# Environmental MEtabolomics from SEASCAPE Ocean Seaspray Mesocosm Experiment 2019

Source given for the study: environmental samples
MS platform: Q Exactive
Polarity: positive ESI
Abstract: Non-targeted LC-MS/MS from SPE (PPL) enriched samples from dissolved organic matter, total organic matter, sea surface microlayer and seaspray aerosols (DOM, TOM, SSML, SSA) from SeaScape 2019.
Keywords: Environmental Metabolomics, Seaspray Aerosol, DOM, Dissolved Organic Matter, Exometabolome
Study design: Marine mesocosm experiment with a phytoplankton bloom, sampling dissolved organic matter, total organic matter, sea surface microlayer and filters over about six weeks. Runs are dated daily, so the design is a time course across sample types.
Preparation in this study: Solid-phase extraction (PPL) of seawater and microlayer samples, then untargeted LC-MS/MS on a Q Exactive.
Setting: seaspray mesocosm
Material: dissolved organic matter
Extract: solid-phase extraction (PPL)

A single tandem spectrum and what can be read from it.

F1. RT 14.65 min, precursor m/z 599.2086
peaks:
  - {mass: 117.053, height: 4, ann: "C5H9O3+"}
  - {mass: 149.023, height: 8, ann: "C8H5O3+"}
  - {mass: 207.063, height: 4, ann: "C9H12NaO4+"}
  - {mass: 277.068, height: 8, ann: "C12H14NaO6+"}
  - {mass: 347.110, height: 3, ann: "C16H20NaO7+"}
  - {mass: 375.139, height: 7}
  - {mass: 513.136, height: 21}
  - {mass: 599.208, height: 100, ann: "precursor"}
What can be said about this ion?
Ion C29H36NaO12+, likely [M+Na]+ of C29H36O12; structure open.
